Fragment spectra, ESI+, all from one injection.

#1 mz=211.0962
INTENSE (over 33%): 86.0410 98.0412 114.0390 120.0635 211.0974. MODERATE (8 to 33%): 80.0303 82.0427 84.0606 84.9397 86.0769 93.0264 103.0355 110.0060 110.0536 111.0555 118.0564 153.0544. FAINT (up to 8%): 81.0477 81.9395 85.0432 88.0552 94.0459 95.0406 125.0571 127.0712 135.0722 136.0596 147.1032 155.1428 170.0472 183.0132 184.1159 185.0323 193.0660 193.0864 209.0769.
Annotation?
Ion formula probably C11H15O4+. Some main peaks are unassigned, so the spectrum may be mixed. Retention time: 1.2 min.

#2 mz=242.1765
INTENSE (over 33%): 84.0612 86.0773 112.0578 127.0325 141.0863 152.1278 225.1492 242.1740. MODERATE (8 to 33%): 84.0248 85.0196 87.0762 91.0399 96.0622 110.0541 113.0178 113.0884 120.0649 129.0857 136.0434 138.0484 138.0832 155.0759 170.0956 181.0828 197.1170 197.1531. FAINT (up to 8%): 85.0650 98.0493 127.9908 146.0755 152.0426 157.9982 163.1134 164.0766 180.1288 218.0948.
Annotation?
Ion formula probably C13H24NO3+. Some main peaks are unassigned, so the spectrum may be mixed. Retention time: 1.3 min.

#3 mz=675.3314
INTENSE (over 33%): 675.3273 [C27H47N8O12+ precursor]. MODERATE (8 to 33%): 500.2782 529.2683 [C20H41N4O12+] 546.2969 658.3046 [C27H44N7O12+ (loss of NH3)]. FAINT (up to 8%): 112.0705 140.0643 152.0438 155.0691 [C6H9N3O2+•] 157.0966 [C7H13N2O2+] 187.0905 216.1295 241.1242 263.0863 281.1025 329.1728 368.2103 371.2354 372.2263 381.2278 [C21H33O6+] 382.2041 [C12H28N7O7+] 400.1606 [C18H26NO9+] 401.1010 [C8H17N8O11+] 417.0677 423.1131 462.1646 475.4444 511.2501 526.9448 528.2745 528.3292 606.6813 633.0485 659.3049 660.2694 673.3489.
Which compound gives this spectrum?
Likely formula C27H46N8O12 ([M+H]+, ion C27H47N8O12+). This scan alone may not settle the call. Estimated probability 0.80. Retention time: 1.3 min.
Candidates for C27H46N8O12 [M+H]+, with the chance of each: CC(C)CC(NC(=O)C(CCC(=O)O)NC(=O)C(N)CCCN=C(N)N)C(=O)NC(CCC(=O)O)C(=O)NC(CCC(=O)O)C(=O)O: 0.12 | CCC(C)C(NC(=O)C(CCC(=O)O)NC(=O)C(N)CCCNC(=N)N)C(=O)NC(CCC(=O)O)C(=O)NC(CCC(=O)O)C(=O)O (in silico): 0.03 | something else: 0.85

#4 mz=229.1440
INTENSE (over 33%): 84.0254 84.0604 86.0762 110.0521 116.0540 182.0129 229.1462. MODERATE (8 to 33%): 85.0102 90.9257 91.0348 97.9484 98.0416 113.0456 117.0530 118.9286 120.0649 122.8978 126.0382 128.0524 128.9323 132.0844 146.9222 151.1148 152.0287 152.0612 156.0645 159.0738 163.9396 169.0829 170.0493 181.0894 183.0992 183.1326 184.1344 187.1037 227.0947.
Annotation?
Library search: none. No formula scored well. Retention time: 1.3 min.

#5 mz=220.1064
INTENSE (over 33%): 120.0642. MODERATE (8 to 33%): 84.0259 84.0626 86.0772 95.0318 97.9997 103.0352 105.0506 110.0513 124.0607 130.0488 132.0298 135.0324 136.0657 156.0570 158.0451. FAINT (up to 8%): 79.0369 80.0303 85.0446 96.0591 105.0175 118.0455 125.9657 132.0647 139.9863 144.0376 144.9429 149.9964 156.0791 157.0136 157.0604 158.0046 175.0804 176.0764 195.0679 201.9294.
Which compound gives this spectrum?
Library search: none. No formula scored well. Retention time: 1.4 min.

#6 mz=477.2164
INTENSE (over 33%): 118.0690 140.0559 [C3H10NO5+] 183.1000 [C8H13N3O2+•] 203.0903 229.1066 [C11H17O5+] 231.0860 [C10H15O6+]. MODERATE (8 to 33%): 84.0251 102.0388 104.0358 110.0538 141.0543 [C7H9O3+] 143.0664 144.1087 159.0646 [C7H11O4+] 164.0957 168.0526 [C7H8N2O3+•] 171.0594 179.0667 [C5H11N2O5+] 184.1008 185.0820 [C10H9N4+] 194.1014 [C7H16NO5+] 195.0666 [C11H7N4+] 204.0905 [C11H12N2O2+•] 229.0555 230.1309 [C15H18O2+•] 232.0899 256.0824 [C11H14NO6+] 259.0819 360.1359. FAINT (up to 8%): 86.0762 130.0374 183.0600 187.0564 [C3H11N2O7+] 195.1386 [C12H19O2+] 241.0720 247.1156.
Best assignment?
Ion formula probably C19H33N4O10+. This scan alone may not settle the call. Estimated probability 0.64. Retention time: 1.4 min.

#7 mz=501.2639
INTENSE (over 33%): 86.0769 157.1189 203.0889 216.1113 283.0851. MODERATE (8 to 33%): 84.0260 84.0611 113.0530 129.0839 130.0365 140.0555 [C3H10NO5+] 155.0687 [C6H9N3O2+•] 173.0424 185.0789 185.1194 [C13H15N+•] 187.0967 195.0641 212.0936 [C11H10N5+] 213.0800 228.1224 [C11H18NO4+] 231.0878 [C11H11N4O2+] 235.0967 239.0928 241.0716 244.0838 [C11H10N5O2+] 268.1137 [C8H18N3O7+] 276.1591 [C16H22NO3+] 282.1084 [C12H16N3O5+] 282.1433 283.1417 291.0559 [C8H11N4O8+] 299.1530 [C18H21NO3+•] 300.1111 318.1300 [C12H20N3O7+] 356.1007 441.1887.
Which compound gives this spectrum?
Ion formula probably C21H37N6O8+. This scan alone may not settle the call. Estimated probability 0.65. Retention time: 1.5 min.
Candidates for C21H36N6O8 [M+H]+, with the chance of each: CC(C)CC(NC(=O)C(C)N)C(=O)NC(CC(N)=O)C(=O)NC(CO)C(=O)N1CCCC1C(=O)O: 0.08 | CCC(C)C(N)C(=O)NC(C)C(=O)NCC(=O)NCC(=O)N1CCCC1C(=O)NC(CO)C(=O)O: 0.05 | something else: 0.87

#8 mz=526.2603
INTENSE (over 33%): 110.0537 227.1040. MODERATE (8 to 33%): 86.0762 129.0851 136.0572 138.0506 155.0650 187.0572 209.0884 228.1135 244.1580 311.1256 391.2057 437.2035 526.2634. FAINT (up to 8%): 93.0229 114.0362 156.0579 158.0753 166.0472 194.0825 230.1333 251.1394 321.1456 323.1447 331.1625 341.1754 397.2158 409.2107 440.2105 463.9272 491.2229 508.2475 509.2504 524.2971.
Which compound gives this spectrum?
Ion formula probably C22H36N7O8+. This scan alone may not settle the call. Retention time: 1.5 min.

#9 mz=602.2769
INTENSE (over 33%): 171.0618 284.1533 [C17H20N2O2+•] 430.2253 [C13H32N7O9+]. MODERATE (8 to 33%): 84.0603 87.0433 [C4H7O2+] 102.0407 129.0868 130.0332 143.1027 175.0397 [C10H7O3+] 175.1052 188.0933 [C9H10N5+] 189.0722 243.1212 256.1530 260.1589 262.0903 274.0942 [C12H12N5O3+] 282.1467 [C14H16N7+] 293.1757 299.0062 317.1182 339.1559 [C16H23N2O6+] 340.6951 344.1156 [C7H18N7O9+] 388.1087 [C13H18N5O9+] 413.2076 415.6751 417.1503 [C17H25N2O10+] 417.2209 431.2281 456.1985 505.7556 506.2490 540.0143 586.2870.
Identity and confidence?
Likely formula C24H39N7O11 ([M+H]+, ion C24H40N7O11+). This scan alone may not settle the call. Estimated probability 0.82. Retention time: 1.5 min.

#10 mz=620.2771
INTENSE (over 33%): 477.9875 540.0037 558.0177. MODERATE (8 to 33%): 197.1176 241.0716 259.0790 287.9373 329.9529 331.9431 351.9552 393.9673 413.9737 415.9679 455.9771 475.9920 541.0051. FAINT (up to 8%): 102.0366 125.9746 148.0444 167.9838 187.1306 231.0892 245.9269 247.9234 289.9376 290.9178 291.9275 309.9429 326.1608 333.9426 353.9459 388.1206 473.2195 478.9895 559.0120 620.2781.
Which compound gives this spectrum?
Composition C25H42N5O13+; not identified further. This scan alone may not settle the call. Some main peaks are unassigned, so the spectrum may be mixed. Retention time: 1.5 min.

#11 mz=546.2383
INTENSE (over 33%): 157.0828 235.0835 [C10H11N4O3+] 332.1365 [C17H20N2O5+•]. MODERATE (8 to 33%): 82.0393 [C3H4N3+] 86.0399 129.0856 131.0922 [C4H11N4O+] 141.0501 [C2H9N2O5+] 171.0638 [C6H9N3O3+•] 175.0938 185.0801 [C9H13O4+] 187.0990 [C12H13NO+•] 192.1010 [C11H14NO2+] 198.1146 [C13H14N2+•] 207.1046 [C15H13N+•] 208.0841 219.0858 [C9H15O6+] 227.1351 [C6H19N4O5+] 228.1263 [C14H16N2O+•] 231.0475 [C7H9N3O6+•] 241.0736 [C14H11NO3+•] 265.0731 276.1577 282.1027 301.1522 306.1282 [C11H20N3O7+] 312.1601 [C19H22NO3+] 323.1384 [C19H19N2O3+] 330.1470 [C19H22O5+•] 333.1419 461.0208 464.2377 [C18H34N5O9+ (loss of C4H2O2)] 477.1940 [C19H31N3O11+•] 499.5852 501.2326 505.2197.
Annotation?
Ion formula probably C22H36N5O11+. This scan alone may not settle the call. Estimated probability 0.64. Retention time: 1.6 min.

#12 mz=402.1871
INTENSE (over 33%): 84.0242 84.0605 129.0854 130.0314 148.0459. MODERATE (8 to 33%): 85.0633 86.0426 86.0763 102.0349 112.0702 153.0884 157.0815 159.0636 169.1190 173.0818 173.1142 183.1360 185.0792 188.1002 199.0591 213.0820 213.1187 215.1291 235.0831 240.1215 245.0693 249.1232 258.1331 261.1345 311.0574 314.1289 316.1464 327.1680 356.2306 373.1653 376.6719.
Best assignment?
Ion formula probably C17H28N3O8+. This ion alone may not settle the call. Some main peaks are unassigned, so the spectrum may be mixed. Retention time: 1.7 min.

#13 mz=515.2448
INTENSE (over 33%): 127.0697 155.0668 215.1292 [C12H15N4+] 302.1266 [C16H18N2O4+•]. MODERATE (8 to 33%): 84.0269 86.0757 100.0564 102.0349 110.0520 122.0429 125.0517 129.0867 130.0362 144.0626 148.0450 156.0634 [C5H8N4O2+•] 166.0551 169.0846 [C7H11N3O2+•] 173.0833 [C11H11NO+•] 186.1136 [C9H16NO3+] 205.0728 [C9H9N4O2+] 212.0939 [C11H10N5+] 225.1149 [C15H15NO+•] 226.1033 [C6H16N3O6+] 259.0803 [C11H15O7+] 266.0306 266.1491 [C13H20N3O3+] 287.1374 303.1337 [C16H19N2O4+] 308.1435 339.1702 389.9139 408.6596 409.2303 412.6790 442.1913 [C18H28N5O8+ (loss of C3H7NO)].
Annotation?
Likely formula C21H34N6O9 ([M+H]+, ion C21H35N6O9+). This scan alone may not settle the call. Estimated probability 0.82. Retention time: 1.7 min.
Candidates for C21H34N6O9 [M+H]+, with the chance of each: CC(C)C(NC(=O)C(N)CC(N)=O)C(=O)N1CCCC1C(=O)NCC(=O)NC(CCC(=O)O)C(=O)O (in silico): 0.11 | something else: 0.89

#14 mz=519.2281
INTENSE (over 33%): 84.0251 86.0773 102.0362 197.1160 215.1278 241.0701 [C11H13O6+] 259.0826. MODERATE (8 to 33%): 113.0531 130.0312 141.0494 148.0468 170.1047 198.1163 [C13H14N2+•] 213.0750 [C10H13O5+] 216.1304 225.1122 242.0762 243.1235 260.0911 [C14H14NO4+] 277.0916 354.1593. FAINT (up to 8%): 85.0263 87.0807 103.0400 129.0514 129.0901 [C7H13O2+] 155.0717 195.0679 201.1148 223.0652 232.0752 [C16H10NO+] 265.0724 [C14H9N4O2+] 311.1870 326.1659 392.1208 438.2126.
Best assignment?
Likely formula C21H34N4O11 ([M+H]+, ion C21H35N4O11+). Likely class: Polypeptides. This scan alone may not settle the call. Estimated probability 0.81. Retention time: 1.7 min.
Candidates for C21H34N4O11 [M+H]+, with the chance of each: CC(C)CC(NC(=O)C(N)CCC(=O)O)C(=O)NC(CCC(=O)O)C(=O)NC(CCC(=O)O)C(=O)O (in silico): 0.07 | CCC(C)C(NC(=O)C(N)CCC(=O)O)C(=O)NC(CCC(=O)O)C(=O)NC(CCC(=O)O)C(=O)O (in silico): 0.03 | something else: 0.90

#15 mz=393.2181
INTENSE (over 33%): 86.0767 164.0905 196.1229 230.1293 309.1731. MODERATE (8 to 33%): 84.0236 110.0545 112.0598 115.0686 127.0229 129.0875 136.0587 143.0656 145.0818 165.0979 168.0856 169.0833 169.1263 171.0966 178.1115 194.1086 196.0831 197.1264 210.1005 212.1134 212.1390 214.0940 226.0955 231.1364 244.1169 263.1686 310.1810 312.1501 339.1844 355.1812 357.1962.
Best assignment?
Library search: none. No formula scored well. Mass differences fit 2 H2O to 357.1962. Retention time: 1.7 min.

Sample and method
Acquired on: maXis
This injection: extract: methanol; strain: Fusobacterium nucleatum subsp. animalis F0419; run type: medium control; medium: reinforced clostridial medium with bile salts; method: polar C18 reverse phase, positive ESI, maXis Q-ToF; time: 72 h anaerobic incubation
Data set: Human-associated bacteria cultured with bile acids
